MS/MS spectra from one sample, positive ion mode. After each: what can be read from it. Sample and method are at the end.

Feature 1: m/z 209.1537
81.0701,50[C6H9+]  83.0493,38  93.0700,63[C7H9+]  99.0442,80[C5H7O2+]  99.0806,49[C6H11O+]  107.0856,110[C8H11+]  109.0650,44[C7H9O+]  121.1012,73[C9H13+ (loss of C4H8O2)]  123.0806,37  125.0962,1000[C8H13O+ (loss of C5H8O)]  131.0857,37  133.1013,67[C10H13+ (loss of C3H8O2)]  135.0804,39  135.1169,41[C10H15+ (loss of C3H6O2)]  149.0963,74[C10H13O+ (loss of C3H8O)]  149.1326,33  151.1120,57[C10H15O+ (loss of C3H6O)]  153.0911,74[C9H13O2+ (loss of C4H8)]  158.1092,40  162.0500,46  163.0578,302  163.1483,79[C12H19+ (loss of CH2O2)]  173.1326,39  176.0655,52  191.0889,59  191.1426,63[C13H19O+ (loss of H2O)]  192.0969,121  209.1529,147[C13H21O2+ precursor]
-> Likely formula C13H20O2 ([M+H]+, ion C13H21O2+). (p = 0.76). It comes off at 7.3 min.

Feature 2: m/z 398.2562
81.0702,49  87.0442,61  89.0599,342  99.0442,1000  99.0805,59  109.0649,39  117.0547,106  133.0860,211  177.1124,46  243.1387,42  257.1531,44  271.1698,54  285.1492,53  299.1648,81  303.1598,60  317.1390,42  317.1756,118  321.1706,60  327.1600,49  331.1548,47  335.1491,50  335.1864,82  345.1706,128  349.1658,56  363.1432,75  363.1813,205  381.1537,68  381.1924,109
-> Small ions: 133.0860 C6H13O3+, 117.0547 C5H9O3+, 99.0805 C6H11O+, 99.0442 C5H7O2+, 89.0599 C4H9O2+, 87.0442 C4H7O2+. Formula: undetermined. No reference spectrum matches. It comes off at 7.3 min.

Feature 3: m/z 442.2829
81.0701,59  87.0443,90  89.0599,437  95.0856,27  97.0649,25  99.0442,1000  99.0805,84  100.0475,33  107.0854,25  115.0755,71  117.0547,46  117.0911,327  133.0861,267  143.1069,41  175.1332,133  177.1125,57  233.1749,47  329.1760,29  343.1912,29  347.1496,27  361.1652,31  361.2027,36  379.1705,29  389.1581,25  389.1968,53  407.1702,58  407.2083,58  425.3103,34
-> Small ions: 133.0861 C6H13O3+, 117.0911 C6H13O2+, 115.0755 C6H11O2+, 99.0805 C6H11O+, 99.0442 C5H7O2+, 89.0599 C4H9O2+, 87.0443 C4H7O2+, 81.0701 C6H9+. Formula: undetermined. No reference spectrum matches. It comes off at 7.3 min.

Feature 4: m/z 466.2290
81.0701,29  87.0442,665[C4H7O2+]  89.0598,58[C4H9O2+]  95.0855,29  99.0442,46[C5H7O2+]  101.0598,130[C5H9O2+]  105.0547,115[C4H9O3+]  107.0856,37  109.0648,33  111.0443,35  133.0860,35  133.1011,37  155.0704,1000[C8H11O3+]  159.1168,30  173.0811,315[C8H13O4+]  191.0916,187[C8H15O5+]  241.1062,94  245.1384,55[C12H21O5+]  259.1177,374[C12H19O6+]  277.1285,155[C12H21O7+]  345.1552,87[C16H25O8+]  363.1646,48[C16H27O9+]  367.1908,34  385.2025,60  403.2164,39  413.1939,59  431.2086,91  449.2281,49
-> Likely CC(O)CC(=O)OC(C)CC(=O)OC(C)CC(=O)OC(C)CC(=O)OC(C)CC(=O)O (C20H32O11, [M+NH4]+). Likely class: Carboxylic acids and derivatives. (p = 0.71). It comes off at 7.4 min.
Candidates for C20H32O11 [M+NH4]+, with the chance of each: CC(O)CC(=O)OC(C)CC(=O)OC(C)CC(=O)OC(C)CC(=O)OC(C)CC(=O)O, p=0.71; not listed, p=0.29

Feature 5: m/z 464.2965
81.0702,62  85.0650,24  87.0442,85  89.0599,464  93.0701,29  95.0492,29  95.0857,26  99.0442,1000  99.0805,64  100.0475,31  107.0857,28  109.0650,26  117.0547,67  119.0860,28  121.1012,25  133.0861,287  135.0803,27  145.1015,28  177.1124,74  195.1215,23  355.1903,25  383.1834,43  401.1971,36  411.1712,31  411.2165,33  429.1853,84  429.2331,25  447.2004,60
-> Small ions: 133.0861 C6H13O3+, 117.0547 C5H9O3+, 99.0805 C6H11O+, 99.0442 C5H7O2+, 89.0599 C4H9O2+, 87.0442 C4H7O2+, 81.0702 C6H9+. Formula: undetermined. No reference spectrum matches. It comes off at 7.4 min.

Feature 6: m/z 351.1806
93.0701,513[C7H9+]  95.0856,540[C7H11+]  101.0599,487[C5H9O2+]  107.0856,645[C8H11+]  109.0649,488[C7H9O+]  109.1013,1000[C8H13+]  113.0962,585[C7H13O+]  119.0857,635[C9H11+]  121.1013,543[C9H13+]  123.0805,475[C8H11O+]  133.1013,586[C10H13+]  135.0805,513[C9H11O+]  145.1013,527[C11H13+]  149.0962,484[C10H13O+]  157.1014,459[C12H13+]  159.1169,473[C12H15+]  161.0963,444[C11H13O+]  171.1170,458[C13H15+]  173.1327,446[C13H17+]  255.1381,455[C17H19O2+ (loss of C2H8O4)]  273.1492,505[C17H21O3+ (loss of C2H6O3)]  287.1645,705[C18H23O3+ (loss of CH2O2 + H2O)]  305.1753,563[C18H25O4+ (loss of CH2O2)]  315.1595,630[C19H23O4+ (loss of 2 H2O)]  333.1698,974[C19H25O5+ (loss of H2O)]  333.2068,878  334.1729,504  351.1795,840[C19H27O6+ precursor]
-> Likely formula C19H26O6 ([M+H]+, ion C19H27O6+). (p = 0.88). It comes off at 7.4 min.

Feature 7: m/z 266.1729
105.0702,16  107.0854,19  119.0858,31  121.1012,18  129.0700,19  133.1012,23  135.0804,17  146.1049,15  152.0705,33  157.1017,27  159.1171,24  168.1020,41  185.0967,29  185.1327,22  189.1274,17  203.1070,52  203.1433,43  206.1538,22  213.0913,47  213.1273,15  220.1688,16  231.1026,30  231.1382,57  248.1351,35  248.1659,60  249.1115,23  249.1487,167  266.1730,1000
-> Tentative composition C13H25NNaO3+. Another ion of the same compound would help confirm this. It comes off at 7.4 min.

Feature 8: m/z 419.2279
81.0701,37  83.0493,87[C5H7O+]  93.0699,40  95.0491,34  95.0855,33  99.0442,46[C5H7O2+]  101.0598,358[C5H9O2+]  105.0700,35  107.0855,53[C8H11+]  109.0649,43[C7H9O+]  109.1013,34  111.0442,586[C6H7O2+]  119.0856,51[C9H11+]  121.1014,34  123.0806,43[C8H11O+]  129.0547,695[C6H9O3+]  133.1011,41[C10H13+]  135.0804,59[C9H11O+]  145.1011,38  147.0653,520[C6H11O4+]  157.1015,35  161.0962,40[C11H13O+]  183.1020,179[C10H15O3+]  201.1122,1000[C10H17O4+]  234.1128,61  329.1588,41  355.1894,34  401.1916,48
-> [M+H]+ of C20H34O9; best candidate, uncertain: (AA-BD)2 linear, O=C(O)CCCCC(=O)OCCCCOC(=O)CCCCC(=O)OCCCCO. Likely class: Hydroxy acids and derivatives. (p = 0.60). It comes off at 7.5 min.
Candidates for C20H34O9 [M+H]+, with the chance of each: (AA-BD)2 linear, O=C(O)CCCCC(=O)OCCCCOC(=O)CCCCC(=O)OCCCCO, p=0.60; not listed, p=0.40

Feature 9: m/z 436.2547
83.0493,50[C5H7O+]  101.0598,226[C5H9O2+]  111.0442,435[C6H7O2+]  129.0547,599[C6H9O3+]  147.0653,458[C6H11O4+]  183.1018,156[C10H15O3+]  201.1123,1000[C10H17O4+]  311.1490,26  329.1598,127  347.1702,22  401.2133,49  419.2153,27
-> [M+NH4]+ of C20H34O9; best candidate, uncertain: (AA-BD)2 linear, O=C(O)CCCCC(=O)OCCCCOC(=O)CCCCC(=O)OCCCCO. Likely class: Hydroxy acids and derivatives. (p = 0.63). It comes off at 7.5 min.
Candidates for C20H34O9 [M+NH4]+, with the chance of each: (AA-BD)2 linear, O=C(O)CCCCC(=O)OCCCCOC(=O)CCCCC(=O)OCCCCO, p=0.63; not listed, p=0.37

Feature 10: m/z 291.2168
81.0701,540[C6H9+]  93.0700,201[C7H9+]  95.0856,189[C7H11+]  97.0649,305[C6H9O+]  99.0805,487[C6H11O+]  107.0857,236[C8H11+]  109.0649,197[C7H9O+]  115.0755,749[C6H11O2+]  119.0857,273[C9H11+]  121.1013,220[C9H13+]  131.0857,233[C10H11+]  133.1012,228[C10H13+]  135.0805,201[C9H11O+]  145.1013,260[C11H13+]  157.1022,286[C12H13+]  157.1225,1000[C9H17O2+]  159.1172,251[C12H15+]  161.0964,206  171.1169,301  173.1328,221[C13H17+]  185.1326,287  187.1121,190  213.1279,271  227.1434,235  231.1374,288  245.1539,357  273.1491,450  273.1851,749
-> Likely formula C15H30O5 ([M+H]+, ion C15H31O5+). (p = 0.82). It comes off at 7.6 min.

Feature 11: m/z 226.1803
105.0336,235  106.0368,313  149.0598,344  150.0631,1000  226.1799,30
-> Ion formula C13H24NO2+; adduct and structure open. This scan alone may not settle the call. Much of the strong signal is not assigned to this ion. It comes off at 7.6 min.

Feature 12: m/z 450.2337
81.0702,26  83.0493,71[C5H7O+]  89.0599,23  93.0700,28  95.0856,24  99.0441,28  107.0857,29  109.0649,24  111.0442,126[C6H7O2+]  113.0598,26  119.0855,27  127.0755,43[C7H11O2+]  129.0548,40[C6H9O3+]  133.1014,29  155.0704,1000[C8H11O3+]  171.1170,23  173.0812,219[C8H13O4+]  217.1069,155[C10H17O5+]  261.1324,22  345.1546,26  351.1965,23  369.2081,39  387.1768,28  389.1816,102[C18H29O9+ (loss of C2H7NO)]  397.2035,35  415.1734,42  415.2198,60  433.2081,876[C20H33O10+ (loss of NH3)]
-> [M+NH4]+ of C20H32O10; a weak lead is 1,4,7,14,17,20-hexaoxacyclohexacosane-8,13,21,26-tetrone, O=C1CCCCC(=O)OCCOCCOC(=O)CCCCC(=O)OCCOCCO1 or something close to it. Likely class: Carboxylic acids and derivatives. (p = 0.52). It comes off at 7.6 min.
Candidates for C20H32O10 [M+NH4]+, with the chance of each: 1,4,7,14,17,20-hexaoxacyclohexacosane-8,13,21,26-tetrone, O=C1CCCCC(=O)OCCOCCOC(=O)CCCCC(=O)OCCOCCO1, p=0.33; not listed, p=0.67

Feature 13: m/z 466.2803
81.0681,35  84.0424,87  84.0481,38  95.0833,32  102.0526,135  102.0602,41  107.0832,39  119.0831,44  124.0732,78  125.0573,42  128.0680,34  133.0987,46  142.0836,80  157.0985,31  159.1142,32  161.0933,35  175.1089,32  222.1495,64[C13H20NO2+]  234.1490,117[C14H20NO2+]  367.1898,38  385.2004,67[C23H29O5+ (loss of C2H11NO2)]  403.2163,38  413.1908,60  413.2357,34  431.2063,87  448.2702,1000[C25H38NO6+ (loss of H2O)]  449.2249,57  466.2813,722[C25H40NO7+ precursor]
-> Ion formula C25H40NO7+; adduct and structure open. This scan alone may not settle the call. (p = 0.95). It comes off at 7.7 min.

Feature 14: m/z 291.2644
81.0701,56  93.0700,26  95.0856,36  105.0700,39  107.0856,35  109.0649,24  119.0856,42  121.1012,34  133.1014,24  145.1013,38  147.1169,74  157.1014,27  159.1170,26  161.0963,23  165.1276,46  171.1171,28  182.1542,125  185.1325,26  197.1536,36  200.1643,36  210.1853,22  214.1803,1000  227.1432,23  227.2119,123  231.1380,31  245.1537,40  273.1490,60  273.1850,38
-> Small ions: 81.0701 C6H9+. Ranked ion formulas (unconfirmed): C15H35N2O3+, score 0.10. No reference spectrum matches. It comes off at 7.8 min.

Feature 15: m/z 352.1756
91.0391,20  112.1121,23  143.0856,1000[C11H11+]  171.1170,116[C13H15+]  189.0911,307[C12H13O2+]  199.1118,118[C14H15O+]  217.1226,99[C14H17O2+]  261.1123,125[C15H17O4+ (loss of C3H9NO2)]  263.1278,49[C15H19O4+ (loss of C3H7NO2)]  271.1694,37  289.1437,97[C17H21O4+ (loss of CH5NO2)]  289.1795,32  299.1644,35  317.1382,35  317.1750,72  335.1486,65[C18H23O6+ (loss of NH3)]  335.1857,74
-> Likely formula C18H22O6 ([M+NH4]+, ion C18H26NO6+). (p = 0.87). It comes off at 7.8 min.

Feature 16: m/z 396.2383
81.0702,234[C6H9+]  95.0857,226[C7H11+]  100.0758,244  107.0857,260[C8H11+]  109.0649,210[C7H9O+]  109.1013,227[C8H13+]  121.1014,220[C9H13+]  133.1014,241[C10H13+]  159.1169,207[C12H15+]  269.1537,213[C18H21O2+]  273.1489,253  287.1646,280[C18H23O3+]  297.1488,207[C19H21O3+ (loss of C2H13NO3)]  297.1852,292[C20H25O2+ (loss of CH9NO4)]  301.1438,302[C18H21O4+ (loss of C3H13NO2)]  315.1594,449[C19H23O4+ (loss of C2H11NO2)]  315.1959,406[C20H27O3+ (loss of CH7NO3)]  319.1543,240[C18H23O5+ (loss of C3H11NO)]  333.1698,528[C19H25O5+ (loss of C2H9NO)]  333.2067,229[C20H29O4+ (loss of CH5NO2)]  343.1539,385  343.1911,604[C21H27O4+ (loss of 2 H2O + NH3)]  344.9771,214  347.1484,221  361.1646,1000  361.2021,737[C21H29O5+ (loss of H2O + NH3)]  379.1750,823  379.2134,364
-> Ion formula C21H34NO6+; adduct and structure open. (p = 1.00). It comes off at 7.8 min.

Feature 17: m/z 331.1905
81.0702,221[C6H9+]  93.0700,215[C7H9+]  95.0857,337[C7H11+]  99.0442,203[C5H7O2+]  105.0699,213[C8H9+]  107.0856,304[C8H11+]  119.0857,288[C9H11+]  121.1014,202[C9H13+]  131.0856,192[C10H11+]  133.1012,201[C10H13+]  145.1012,222[C11H13+]  147.1170,188[C11H15+]  157.1013,242[C12H13+]  159.1168,230[C12H15+]  171.1168,221[C13H15+]  183.1170,196[C14H15+]  197.1327,196[C15H17+]  211.1124,203[C15H15O+]  221.0970,191  235.1126,188[C17H15O+ (loss of C3H12O3)]  237.0911,767  263.1073,328  281.1175,518  285.1862,317[C19H25O2+ (loss of CH2O2)]  295.1704,242[C20H23O2+ (loss of 2 H2O)]  313.1444,460  313.1815,528  331.1919,1000[C20H27O4+ precursor]
-> Ion formula C20H27O4+; adduct and structure open. (p = 1.00). It comes off at 7.8 min.

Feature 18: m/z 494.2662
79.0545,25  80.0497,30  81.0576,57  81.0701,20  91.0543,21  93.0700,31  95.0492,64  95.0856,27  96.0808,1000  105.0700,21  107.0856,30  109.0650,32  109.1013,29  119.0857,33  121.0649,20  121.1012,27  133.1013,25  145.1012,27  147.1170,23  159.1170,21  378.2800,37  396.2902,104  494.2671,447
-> Losses from the precursor: H3PO4 to 396.2902. Ranked ion formulas (unconfirmed): C26H41NO6P+, score 0.66. If right, neutral C26H40NO6P, [M+H]+. Assuming C26H41NO6P+: main product ions: 396.2902 C26H38NO2+, 96.0808 C6H10N+, 95.0492 C6H7O+. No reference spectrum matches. It comes off at 7.9 min.

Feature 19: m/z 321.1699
81.0701,542[C6H9+]  83.0858,459[C6H11+]  93.0700,406[C7H9+]  95.0857,472[C7H11+]  105.0699,400[C8H9+]  107.0856,519[C8H11+]  109.1012,512[C8H13+]  119.0858,509[C9H11+]  121.1015,454[C9H13+]  131.0855,354[C10H11+]  133.1013,498[C10H13+]  145.1012,548[C11H13+]  157.1016,412[C12H13+]  159.1169,562[C12H15+]  173.0966,355[C12H13O+]  173.1326,452[C13H17+]  201.1278,378[C14H17O+]  215.1435,452[C15H19O+]  243.1374,453[C16H19O2+ (loss of C2H6O3)]  257.1539,589[C17H21O2+ (loss of CH2O2 + H2O)]  261.1490,492[C16H21O3+ (loss of C2H4O2)]  275.1645,537[C17H23O3+ (loss of CH2O2)]  279.0959,596  285.1493,541[C18H21O3+ (loss of 2 H2O)]  285.1850,413  303.1592,849[C18H23O4+ (loss of H2O)]  303.1958,521  321.1702,1000[C18H25O5+ precursor]
-> Likely formula C18H24O5 ([M+H]+, ion C18H25O5+). (p = 0.89). It comes off at 7.9 min.

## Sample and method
Source given for the study: environmental samples
Instrument: Q Exactive
Study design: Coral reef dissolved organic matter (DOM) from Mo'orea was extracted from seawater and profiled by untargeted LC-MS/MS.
Material: seawater DOM (PPL extract)
Method: Q Exactive LC-MS/MS, PPL extract
Setting: coral reef, Mo'orea
Data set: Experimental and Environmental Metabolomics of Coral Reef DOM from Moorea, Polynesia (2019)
